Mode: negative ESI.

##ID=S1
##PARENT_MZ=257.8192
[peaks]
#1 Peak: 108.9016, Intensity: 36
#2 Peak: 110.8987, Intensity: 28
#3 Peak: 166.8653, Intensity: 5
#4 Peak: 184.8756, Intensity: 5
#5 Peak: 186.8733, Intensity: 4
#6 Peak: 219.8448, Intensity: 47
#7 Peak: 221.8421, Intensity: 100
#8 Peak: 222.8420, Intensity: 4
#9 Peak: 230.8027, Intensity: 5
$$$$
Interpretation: Reads as inorganic or metal-containing ion. (p = 0.80). RT 98 s. Energy setting: 35.

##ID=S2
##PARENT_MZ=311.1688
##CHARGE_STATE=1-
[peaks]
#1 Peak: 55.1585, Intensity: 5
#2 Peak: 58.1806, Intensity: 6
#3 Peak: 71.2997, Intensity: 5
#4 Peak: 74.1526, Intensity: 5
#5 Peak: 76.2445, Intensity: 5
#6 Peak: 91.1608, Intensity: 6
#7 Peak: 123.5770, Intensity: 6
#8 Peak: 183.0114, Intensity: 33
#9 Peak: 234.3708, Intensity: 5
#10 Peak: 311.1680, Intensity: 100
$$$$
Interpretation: Ion formula probably C17H27O3S-. This scan alone may not settle the call. RT 97 s. Energy setting: 35.

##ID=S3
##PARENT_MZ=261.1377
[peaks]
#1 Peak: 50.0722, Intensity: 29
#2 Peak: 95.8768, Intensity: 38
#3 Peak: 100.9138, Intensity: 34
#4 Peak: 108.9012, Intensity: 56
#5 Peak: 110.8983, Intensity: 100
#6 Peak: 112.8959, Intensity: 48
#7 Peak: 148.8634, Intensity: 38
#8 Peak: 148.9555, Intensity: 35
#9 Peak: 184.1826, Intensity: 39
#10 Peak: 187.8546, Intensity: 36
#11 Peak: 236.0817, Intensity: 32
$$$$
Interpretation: Ion formula probably C12H22ClN2O2-. Another ion of the same compound would help confirm this. Much of the strong signal is not assigned to this ion. RT 93 s. Energy setting: 35.

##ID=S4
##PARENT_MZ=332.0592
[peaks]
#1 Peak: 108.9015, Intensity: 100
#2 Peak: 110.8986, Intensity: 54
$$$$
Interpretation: Reads as inorganic or metal-containing ion. (p = 0.65) The spectrum may be mixed. RT 98 s. Energy setting: 35.

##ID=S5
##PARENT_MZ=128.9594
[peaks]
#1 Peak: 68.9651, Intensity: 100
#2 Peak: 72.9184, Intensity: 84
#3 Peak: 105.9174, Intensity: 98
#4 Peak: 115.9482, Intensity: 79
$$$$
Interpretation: Reads as inorganic or metal-containing ion. (p = 0.65). RT 93 s. Energy setting: 35.

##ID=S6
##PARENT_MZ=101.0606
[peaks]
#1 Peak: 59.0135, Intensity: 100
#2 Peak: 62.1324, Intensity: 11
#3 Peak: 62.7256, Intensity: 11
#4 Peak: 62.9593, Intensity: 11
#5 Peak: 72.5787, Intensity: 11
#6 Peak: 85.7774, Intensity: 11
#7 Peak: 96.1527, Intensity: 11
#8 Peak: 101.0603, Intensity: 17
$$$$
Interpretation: C5H9O2-; most likely C5H10O2 as [M-H]-. No structure assigned. This scan alone may not settle the call. (p = 0.77). RT 94 s. Energy setting: 35.
Peak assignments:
  m/z 101.0603 precursor
  m/z 59.0135 C2H3O2- (C3H6 lost)

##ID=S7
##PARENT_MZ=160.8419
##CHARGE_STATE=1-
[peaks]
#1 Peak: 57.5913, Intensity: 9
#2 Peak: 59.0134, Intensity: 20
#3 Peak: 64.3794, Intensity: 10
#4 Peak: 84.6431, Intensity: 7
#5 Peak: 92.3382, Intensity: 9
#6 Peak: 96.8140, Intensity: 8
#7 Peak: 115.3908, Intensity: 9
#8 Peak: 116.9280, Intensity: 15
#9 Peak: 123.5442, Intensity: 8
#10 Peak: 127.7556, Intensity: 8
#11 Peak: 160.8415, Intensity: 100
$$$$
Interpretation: Reads as inorganic or metal-containing ion. This scan alone may not settle the call. (p = 0.78). RT 98 s. Energy setting: 35.

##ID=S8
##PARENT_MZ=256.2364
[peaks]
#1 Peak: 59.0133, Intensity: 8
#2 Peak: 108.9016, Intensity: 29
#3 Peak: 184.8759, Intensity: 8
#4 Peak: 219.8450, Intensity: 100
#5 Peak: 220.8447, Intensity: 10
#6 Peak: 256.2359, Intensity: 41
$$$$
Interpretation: Ion formula probably C16H31O2-. The selected precursor is its M+1 isotope peak. The spectrum may be mixed. RT 96 s. Energy setting: 35.

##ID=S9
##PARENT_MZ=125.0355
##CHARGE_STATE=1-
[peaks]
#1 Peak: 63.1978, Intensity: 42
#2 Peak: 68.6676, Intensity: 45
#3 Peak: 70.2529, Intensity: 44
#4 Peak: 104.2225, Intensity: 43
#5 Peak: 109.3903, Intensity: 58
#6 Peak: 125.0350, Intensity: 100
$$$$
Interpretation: Ion formula probably C5H5N2O2-. This scan alone may not settle the call. Much of the strong signal is not assigned to this ion. RT 98 s. Energy setting: 35.

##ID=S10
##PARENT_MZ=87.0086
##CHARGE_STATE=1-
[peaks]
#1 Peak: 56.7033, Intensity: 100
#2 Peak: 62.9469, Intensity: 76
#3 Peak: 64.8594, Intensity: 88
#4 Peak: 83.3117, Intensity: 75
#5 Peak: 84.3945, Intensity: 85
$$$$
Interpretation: Ion formula probably C3H3O3-. May be an in-source fragment. Much of the strong signal is not assigned to this ion. RT 98 s. Energy setting: 35.

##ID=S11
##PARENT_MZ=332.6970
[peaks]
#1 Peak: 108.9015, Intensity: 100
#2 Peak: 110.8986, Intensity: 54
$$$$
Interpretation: Reads as inorganic or metal-containing ion. (p = 0.65). RT 98 s. Energy setting: 35.

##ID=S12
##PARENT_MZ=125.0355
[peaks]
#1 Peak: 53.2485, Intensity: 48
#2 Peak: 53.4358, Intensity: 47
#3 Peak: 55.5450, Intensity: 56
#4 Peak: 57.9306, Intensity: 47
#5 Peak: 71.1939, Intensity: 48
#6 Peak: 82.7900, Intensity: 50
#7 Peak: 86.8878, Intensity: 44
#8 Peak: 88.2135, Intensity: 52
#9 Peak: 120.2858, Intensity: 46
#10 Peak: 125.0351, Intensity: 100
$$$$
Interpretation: Ion formula probably C5H5N2O2-. This scan alone may not settle the call. Much of the strong signal is not assigned to this ion. RT 93 s. Energy setting: 35.

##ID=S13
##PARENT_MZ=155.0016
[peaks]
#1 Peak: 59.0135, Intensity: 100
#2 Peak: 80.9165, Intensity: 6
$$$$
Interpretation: Formula candidates: C3H7O5S- 0.53. Top candidate: [M-H]- of C3H8O5S. The spectrum may be mixed. RT 96 s. Energy setting: 35.

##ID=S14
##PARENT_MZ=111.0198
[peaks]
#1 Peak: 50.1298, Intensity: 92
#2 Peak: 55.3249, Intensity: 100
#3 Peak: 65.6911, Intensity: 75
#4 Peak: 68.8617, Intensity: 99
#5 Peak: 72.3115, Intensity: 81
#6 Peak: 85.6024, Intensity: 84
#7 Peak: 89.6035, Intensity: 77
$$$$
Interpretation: Composition C4H3N2O2-; not identified further. This scan alone may not settle the call. Much of the strong signal is not assigned to this ion. The spectrum may be mixed. RT 97 s. Energy setting: 35.

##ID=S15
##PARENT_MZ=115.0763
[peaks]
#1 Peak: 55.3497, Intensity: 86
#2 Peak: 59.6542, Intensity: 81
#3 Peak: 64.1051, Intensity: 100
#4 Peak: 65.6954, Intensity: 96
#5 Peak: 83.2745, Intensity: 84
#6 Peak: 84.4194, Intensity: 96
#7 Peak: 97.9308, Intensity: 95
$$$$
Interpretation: Ion formula probably C6H11O2-. This scan alone may not settle the call. Much of the strong signal is not assigned to this ion. RT 93 s. Energy setting: 35.

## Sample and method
Organism: Vibrio cholerae
MS platform: Thermo Fusion Orbitrap
Study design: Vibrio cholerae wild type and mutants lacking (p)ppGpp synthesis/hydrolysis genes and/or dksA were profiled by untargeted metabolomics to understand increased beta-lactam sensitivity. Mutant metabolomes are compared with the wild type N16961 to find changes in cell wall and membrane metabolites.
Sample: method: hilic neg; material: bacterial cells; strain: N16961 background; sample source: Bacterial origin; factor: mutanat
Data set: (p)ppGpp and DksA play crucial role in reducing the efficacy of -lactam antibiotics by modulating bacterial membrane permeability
